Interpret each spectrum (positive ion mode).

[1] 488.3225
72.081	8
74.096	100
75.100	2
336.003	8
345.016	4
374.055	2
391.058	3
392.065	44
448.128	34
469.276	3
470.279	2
Fragments with one fitting formula: 74.096 C4H12N+, 72.081 C4H10N+. It comes off at 4.6 min.

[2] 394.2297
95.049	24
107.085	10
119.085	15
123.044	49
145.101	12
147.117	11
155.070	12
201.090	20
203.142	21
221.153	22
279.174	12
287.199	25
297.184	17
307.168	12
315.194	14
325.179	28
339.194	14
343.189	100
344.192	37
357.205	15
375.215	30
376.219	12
Fragments with one fitting formula: 155.070 C8H11O3+, 147.117 C11H15+, 145.101 C11H13+, 123.044 C7H7O2+, 119.085 C9H11+, 107.085 C8H11+, 95.049 C6H7O+. It comes off at 4.6 min.

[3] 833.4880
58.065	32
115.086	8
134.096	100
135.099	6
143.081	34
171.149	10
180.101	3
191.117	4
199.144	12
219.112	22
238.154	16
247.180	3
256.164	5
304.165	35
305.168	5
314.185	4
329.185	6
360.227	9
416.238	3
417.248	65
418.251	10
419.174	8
Best ion formula, uncertain: C44H65N8O8+. It comes off at 4.6 min.
Peaks: 419.174 C28H23N2O2+ | 360.227 C20H30N3O3+ | 329.185 C19H25N2O3+ | 304.165 C16H22N3O3+ | 256.164 C12H22N3O3+ | 238.154 C12H20N3O2+ | 219.112 C12H15N2O2+ | 199.144 C10H19N2O2+ | 171.149 C9H19N2O+ | 143.081 C6H11N2O2+ | 134.096 C9H12N+ | 115.086 C5H11N2O+ | 58.065 C3H8N+

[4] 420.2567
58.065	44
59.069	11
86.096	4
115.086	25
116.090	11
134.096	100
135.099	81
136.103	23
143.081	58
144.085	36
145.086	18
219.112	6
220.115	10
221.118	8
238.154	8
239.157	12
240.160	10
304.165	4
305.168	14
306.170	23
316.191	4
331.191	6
Fragments with one fitting formula: 143.081 C6H11N2O2+, 134.096 C9H12N+, 115.086 C5H11N2O+, 58.065 C3H8N+. It comes off at 4.6 min.

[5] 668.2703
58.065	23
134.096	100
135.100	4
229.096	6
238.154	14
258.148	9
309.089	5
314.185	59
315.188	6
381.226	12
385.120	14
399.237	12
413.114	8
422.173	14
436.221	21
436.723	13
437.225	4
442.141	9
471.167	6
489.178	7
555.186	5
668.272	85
Fragments with one fitting formula: 134.096 C9H12N+, 58.065 C3H8N+. It comes off at 4.7 min.

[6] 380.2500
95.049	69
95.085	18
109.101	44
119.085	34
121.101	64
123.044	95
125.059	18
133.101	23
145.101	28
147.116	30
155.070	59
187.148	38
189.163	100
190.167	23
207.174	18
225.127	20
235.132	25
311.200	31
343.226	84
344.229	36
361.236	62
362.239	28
Ion C22H35O5+, likely [M+H]+ of C22H34O5; structure open. The selected precursor is its M+1 isotope peak. It comes off at 4.7 min.

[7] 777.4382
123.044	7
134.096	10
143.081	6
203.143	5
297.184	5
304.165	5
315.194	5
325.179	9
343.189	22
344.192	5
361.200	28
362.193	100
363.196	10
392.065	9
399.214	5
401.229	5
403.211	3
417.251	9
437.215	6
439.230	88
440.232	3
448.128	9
Fragments with one fitting formula: 143.081 C6H11N2O2+, 134.096 C9H12N+, 123.044 C7H7O2+. It comes off at 4.7 min.

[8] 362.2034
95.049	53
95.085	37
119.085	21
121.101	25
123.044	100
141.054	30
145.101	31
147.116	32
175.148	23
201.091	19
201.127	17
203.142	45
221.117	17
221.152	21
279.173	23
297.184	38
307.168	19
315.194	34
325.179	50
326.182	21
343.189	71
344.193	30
Best ion formula, uncertain: C21H29O5+. The selected precursor is its M+1 isotope peak. It comes off at 4.7 min.

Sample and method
Source: Alternaria
Instrument: Q Exactive
Study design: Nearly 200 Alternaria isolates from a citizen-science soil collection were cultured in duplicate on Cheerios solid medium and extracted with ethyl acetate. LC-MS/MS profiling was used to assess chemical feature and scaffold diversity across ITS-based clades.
Extract: ethyl acetate
Material: fungal culture extract
Time: 3 weeks
Method: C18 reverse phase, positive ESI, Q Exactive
Title: Chemical and Genetic Fungal Diversity
